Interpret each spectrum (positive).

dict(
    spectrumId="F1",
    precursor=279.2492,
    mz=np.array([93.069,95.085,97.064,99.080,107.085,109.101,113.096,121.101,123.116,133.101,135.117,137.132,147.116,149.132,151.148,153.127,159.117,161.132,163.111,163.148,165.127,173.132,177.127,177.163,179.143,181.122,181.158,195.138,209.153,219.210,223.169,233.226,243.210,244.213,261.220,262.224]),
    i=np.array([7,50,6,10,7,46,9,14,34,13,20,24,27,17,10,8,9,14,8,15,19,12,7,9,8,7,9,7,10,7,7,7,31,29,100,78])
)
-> Ion formula probably C18H32NO+. What was isolated is the M+1 isotope of that ion. Confidence 0.88. tR 747 s.

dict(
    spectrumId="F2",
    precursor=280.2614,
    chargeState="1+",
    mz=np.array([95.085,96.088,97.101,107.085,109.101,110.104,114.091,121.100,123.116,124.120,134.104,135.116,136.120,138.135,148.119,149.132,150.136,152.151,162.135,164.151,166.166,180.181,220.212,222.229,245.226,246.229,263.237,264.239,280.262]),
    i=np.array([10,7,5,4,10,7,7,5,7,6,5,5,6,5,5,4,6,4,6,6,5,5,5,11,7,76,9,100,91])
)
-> The ion is C18H34NO+. This scan alone may not settle the call. Much of the strong signal is not assigned to this ion. tR 793 s.

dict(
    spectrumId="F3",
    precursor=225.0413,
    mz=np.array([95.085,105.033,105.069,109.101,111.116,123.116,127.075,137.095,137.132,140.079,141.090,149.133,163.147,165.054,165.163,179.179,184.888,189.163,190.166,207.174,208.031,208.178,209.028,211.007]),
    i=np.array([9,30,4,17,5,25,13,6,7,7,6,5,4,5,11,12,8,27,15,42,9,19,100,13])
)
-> Not annotated. tR 742 s.

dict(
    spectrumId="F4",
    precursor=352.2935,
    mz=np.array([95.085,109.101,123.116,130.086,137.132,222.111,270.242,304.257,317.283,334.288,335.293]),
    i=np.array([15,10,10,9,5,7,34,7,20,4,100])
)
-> Ion formula probably C20H38N3O2+. This scan alone may not settle the call. Confidence 0.69. tR 721 s.
Peaks:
95.085: C7H11+
109.101: C8H13+
123.116: C9H15+
130.086: C6H12NO2+
137.132: C10H17+
270.242: C16H32NO2+ (C4H6N2 lost)
317.283: C20H35N3+•
335.293: C20H37N3O+•

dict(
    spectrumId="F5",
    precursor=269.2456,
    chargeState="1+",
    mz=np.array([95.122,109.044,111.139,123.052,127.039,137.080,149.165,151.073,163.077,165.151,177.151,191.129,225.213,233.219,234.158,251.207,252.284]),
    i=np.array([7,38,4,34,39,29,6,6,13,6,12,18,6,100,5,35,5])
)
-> The ion is C17H33O2+. This scan alone may not settle the call. Much of the strong signal is not assigned to this ion. tR 788 s.

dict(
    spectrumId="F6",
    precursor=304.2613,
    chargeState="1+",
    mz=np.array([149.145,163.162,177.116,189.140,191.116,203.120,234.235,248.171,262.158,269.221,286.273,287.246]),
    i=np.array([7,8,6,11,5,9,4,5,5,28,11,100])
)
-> Ion formula probably C20H34NO+. Much of the strong signal is not assigned to this ion. tR 766 s.

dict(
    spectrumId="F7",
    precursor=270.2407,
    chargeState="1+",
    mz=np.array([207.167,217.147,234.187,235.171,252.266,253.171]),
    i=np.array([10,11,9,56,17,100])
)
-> Ion formula probably C16H32NO2+. Much of the strong signal is not assigned to this ion. tR 783 s.

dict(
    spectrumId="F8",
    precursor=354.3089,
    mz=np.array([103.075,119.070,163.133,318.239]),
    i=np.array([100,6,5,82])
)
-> Small ions: 119.070 C5H11O3+, 103.075 C5H11O2+. tR 784 s.

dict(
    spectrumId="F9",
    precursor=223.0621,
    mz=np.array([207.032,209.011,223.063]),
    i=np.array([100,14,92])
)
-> Reads as siloxane background ion. This scan alone may not settle the call. Confidence 0.93. tR 739 s.

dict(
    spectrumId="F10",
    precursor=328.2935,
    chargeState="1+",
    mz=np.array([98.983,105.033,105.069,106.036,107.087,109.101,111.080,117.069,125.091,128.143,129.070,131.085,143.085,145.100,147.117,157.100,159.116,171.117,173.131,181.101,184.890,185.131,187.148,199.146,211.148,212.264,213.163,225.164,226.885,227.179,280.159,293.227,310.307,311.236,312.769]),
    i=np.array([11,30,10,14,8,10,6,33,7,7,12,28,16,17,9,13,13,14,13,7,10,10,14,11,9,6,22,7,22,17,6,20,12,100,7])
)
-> Ion formula probably C18H38N3O2+. This scan alone may not settle the call. tR 741 s.

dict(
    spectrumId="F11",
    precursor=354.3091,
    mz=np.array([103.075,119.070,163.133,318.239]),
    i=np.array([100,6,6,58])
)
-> Reads as siloxane background ion. This scan alone may not settle the call. Confidence 0.93. tR 719 s.

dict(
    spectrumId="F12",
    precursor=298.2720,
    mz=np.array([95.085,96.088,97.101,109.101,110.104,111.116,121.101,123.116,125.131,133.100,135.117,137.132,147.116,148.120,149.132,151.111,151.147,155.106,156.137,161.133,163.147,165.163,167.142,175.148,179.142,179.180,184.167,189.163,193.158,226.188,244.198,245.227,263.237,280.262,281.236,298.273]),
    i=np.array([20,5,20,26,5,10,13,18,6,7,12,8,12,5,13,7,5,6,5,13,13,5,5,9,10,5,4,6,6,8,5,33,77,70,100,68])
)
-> The ion is C18H36NO2+. Confidence 0.97. tR 714 s.
Peaks:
95.085: C7H11+
97.101: C7H13+
109.101: C8H13+
111.116: C8H15+
121.101: C9H13+
123.116: C9H15+
125.131: C9H17+
133.100: C10H13+
135.117: C10H15+
137.132: C10H17+
147.116: C11H15+
149.132: C11H17+
151.111: C10H15O+
151.147: C11H19+
155.106: C9H15O2+
156.137: C9H18NO+
161.133: C12H17+
163.147: C12H19+
165.163: C12H21+
167.142: C11H19O+
263.237: C18H31O+ (H2O + NH3 lost)
280.262: C18H34NO+ (H2O lost)
298.273: C18H36NO2+ (precursor)

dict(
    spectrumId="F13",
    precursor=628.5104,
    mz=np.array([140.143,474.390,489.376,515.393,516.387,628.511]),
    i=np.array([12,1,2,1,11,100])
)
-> Candidate ion formulas, none certain: C36H70NO7+, score 0.85. If C36H70NO7+: assigned ions: 516.387 C28H54NO7+, 515.393 C29H55O7+, 489.376 C27H53O7+, 140.143 C9H18N+. tR 726 s.

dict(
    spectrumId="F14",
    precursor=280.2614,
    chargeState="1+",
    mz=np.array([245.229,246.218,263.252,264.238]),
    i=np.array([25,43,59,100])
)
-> Ion formula probably C18H34NO+. Much of the strong signal is not assigned to this ion. tR 794 s.

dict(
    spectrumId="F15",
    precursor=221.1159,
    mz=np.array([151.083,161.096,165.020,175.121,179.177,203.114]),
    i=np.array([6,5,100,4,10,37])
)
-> The ion is C13H17O3+. This scan alone may not settle the call. Much of the strong signal is not assigned to this ion. tR 731 s.

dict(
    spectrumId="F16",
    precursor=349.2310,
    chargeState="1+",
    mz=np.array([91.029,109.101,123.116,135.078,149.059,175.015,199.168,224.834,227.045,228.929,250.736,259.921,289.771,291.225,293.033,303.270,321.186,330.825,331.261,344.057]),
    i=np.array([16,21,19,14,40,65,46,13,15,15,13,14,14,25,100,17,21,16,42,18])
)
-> Small ions: 123.116 C9H15+, 109.101 C8H13+, 91.029 C5H3N2+. tR 722 s.

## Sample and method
Organism: Homo sapiens
MS platform: LTQ Orbitrap Velos
Sample: treatment: icMERS-CoV infection; time: 24 hours; material: Calu-3 2B4 cells; method: lipidomics, positive mode
Study: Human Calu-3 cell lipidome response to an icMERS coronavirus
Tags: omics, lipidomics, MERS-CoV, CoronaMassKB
